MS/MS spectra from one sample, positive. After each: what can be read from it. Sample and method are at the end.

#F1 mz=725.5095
148.9972		100 C2H7NaO4P+
337.1037		27
575.5020		14
577.5165		35
597.4871		40
599.5003		50 C37H68NaO4+
601.5177		22 C37H70NaO4+
603.5386		22
723.4866		32
725.5119		51 precursor
Annotation?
Ion C39H75NaO8P+, likely [M+Na]+ of C39H75O8P; structure open. RT = 9.8 min.
Candidates for C39H75O8P [M+Na]+, with the chance of each: 1-palmitoyl-2-oleoyl-glycero-3-phosphoethanol, CCCCCCCCC=CCCCCCCCC(=O)OC(COC(=O)CCCCCCCCCCCCCCC)COP(=O)(O)OCC (30%) | CCCCCCCCC=CCCCCCCCC(=O)OCC(COP(=O)(O)OCC)OC(=O)CCCCCCCCCCCCCCC (11%) | something else (59%)

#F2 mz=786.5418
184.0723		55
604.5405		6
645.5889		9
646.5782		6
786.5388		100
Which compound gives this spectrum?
Best ion formula, uncertain: C44H78NNaO7P+. Another ion of the same compound would help confirm this. RT = 10.1 min

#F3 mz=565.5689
281.2936		15 C18H37N2+
282.2777		94 C18H36NO+
283.2821		16
299.3062		27 C18H39N2O+
309.3308		8
310.3112		100 C20H40NO+
311.3125		23
312.3164		7
327.3361		25 C20H43N2O+
565.5738		11
Annotation?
Tentatively N-[2-(hexadecanoylamino)ethyl]octadecanamide, CCCCCCCCCCCCCCCCCC(=O)NCCNC(=O)CCCCCCCCCCCCCCC or a related isomer (C36H72N2O2, [M+H]+). RT = 10.1 min.
Candidates for C36H72N2O2 [M+H]+, with the chance of each: N-[2-(hexadecanoylamino)ethyl]octadecanamide, CCCCCCCCCCCCCCCCCC(=O)NCCNC(=O)CCCCCCCCCCCCCCC (43%) | something else (57%)

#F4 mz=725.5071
148.9977		100 C2H7NaO4P+
575.5042		26
577.5167		26
597.4849		36
599.5024		67 C37H68NaO4+
600.5059		32
601.5220		17
603.5313		33 C37H72NaO4+
723.4890		40
725.5077		57 precursor
Which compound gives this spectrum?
Ion C39H75NaO8P+, likely [M+Na]+ of C39H75O8P; structure open. Class: Glycerophospholipids. RT = 10.1 min.
Candidates for C39H75O8P [M+Na]+, with the chance of each: 1-palmitoyl-2-oleoyl-glycero-3-phosphoethanol, CCCCCCCCC=CCCCCCCCC(=O)OC(COC(=O)CCCCCCCCCCCCCCC)COP(=O)(O)OCC (30%) | CCCCCCCCC=CCCCCCCCC(=O)OCC(COP(=O)(O)OCC)OC(=O)CCCCCCCCCCCCCCC (11%) | something else (59%)

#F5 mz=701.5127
183.0399		16
239.2341		12
313.2782		16
575.5052		92 C37H67O4+
576.5072		38
577.5200		100 C37H69O4+
578.5256		35
601.5160		14 C39H69O4+
603.5309		12 C39H71O4+
698.4481		15
Identity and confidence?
Tentatively CCCCCC=CCC=CCCCCCCCC(=O)OCC(COP(=O)(O)OCC)OC(=O)CCCCCCCCCCCCCCC or a related isomer (C39H73O8P, [M+H]+). Class: Glycerophospholipids. RT = 10.2 min.
Candidates for C39H73O8P [M+H]+, with the chance of each: 1-palmitoyl-2-linoleoyl-glycero-3-phosphoethanol, CCCCCC=CCC=CCCCCCCCC(=O)OC(COC(=O)CCCCCCCCCCCCCCC)COP(=O)(O)OCC (30%) | CCCCCC=CCC=CCCCCCCCC(=O)OCC(COP(=O)(O)OCC)OC(=O)CCCCCCCCCCCCCCC (14%) | something else (56%)

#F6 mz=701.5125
148.9964		10
263.2359		9 C18H31O+
313.2685		11
573.4877		10 C37H65O4+
575.5039		100 C37H67O4+
576.5075		39
577.5177		85 C37H69O4+
578.5226		24
601.5181		10 C39H69O4+
698.4482		14
Identity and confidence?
Tentatively CCCCCC=CCC=CCCCCCCCC(=O)OCC(COP(=O)(O)OCC)OC(=O)CCCCCCCCCCCCCCC or a related isomer (C39H73O8P, [M+H]+). RT = 10.3 min.
Candidates for C39H73O8P [M+H]+, with the chance of each: 1-palmitoyl-2-linoleoyl-glycero-3-phosphoethanol, CCCCCC=CCC=CCCCCCCCC(=O)OC(COC(=O)CCCCCCCCCCCCCCC)COP(=O)(O)OCC (30%) | CCCCCC=CCC=CCCCCCCCC(=O)OCC(COP(=O)(O)OCC)OC(=O)CCCCCCCCCCCCCCC (14%) | something else (56%)

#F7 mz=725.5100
148.9972		100 C2H7NaO4P+
575.5087		15
577.5140		27
597.4828		28
599.5063		39
600.5032		14
601.5230		16
603.5346		31 C37H72NaO4+
723.4920		41
725.5106		40 precursor
Identity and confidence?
Ion C39H75NaO8P+, likely [M+Na]+ of C39H75O8P; structure open. Class: Glycerophospholipids. RT = 10.3 min.
Candidates for C39H75O8P [M+Na]+, with the chance of each: 1-palmitoyl-2-oleoyl-glycero-3-phosphoethanol, CCCCCCCCC=CCCCCCCCC(=O)OC(COC(=O)CCCCCCCCCCCCCCC)COP(=O)(O)OCC (30%) | CCCCCCCCC=CCCCCCCCC(=O)OCC(COP(=O)(O)OCC)OC(=O)CCCCCCCCCCCCCCC (11%) | something else (59%)

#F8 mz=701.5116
148.9952		13
239.2355		11 C16H31O+
313.2738		13 C19H37O3+
575.5016		100 C37H67O4+
576.5063		34
577.5202		95 C37H69O4+
578.5194		39
579.5270		9
601.5150		10
699.4947		9
What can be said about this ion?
Tentatively CCCCCC=CCC=CCCCCCCCC(=O)OCC(COP(=O)(O)OCC)OC(=O)CCCCCCCCCCCCCCC or a related isomer (C39H73O8P, [M+H]+). Class: Glycerophospholipids. RT = 10.4 min.
Candidates for C39H73O8P [M+H]+, with the chance of each: 1-palmitoyl-2-linoleoyl-glycero-3-phosphoethanol, CCCCCC=CCC=CCCCCCCCC(=O)OC(COC(=O)CCCCCCCCCCCCCCC)COP(=O)(O)OCC (30%) | CCCCCC=CCC=CCCCCCCCC(=O)OCC(COP(=O)(O)OCC)OC(=O)CCCCCCCCCCCCCCC (14%) | something else (56%)

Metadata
Acquired on: maXis
Sample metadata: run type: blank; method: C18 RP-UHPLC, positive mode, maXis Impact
Project: GFOP - Food - Plate12 fruit vegetable
Keywords: Global FoodOmics, food, fruit, vegetable, GFOP, metabolome
MassIVE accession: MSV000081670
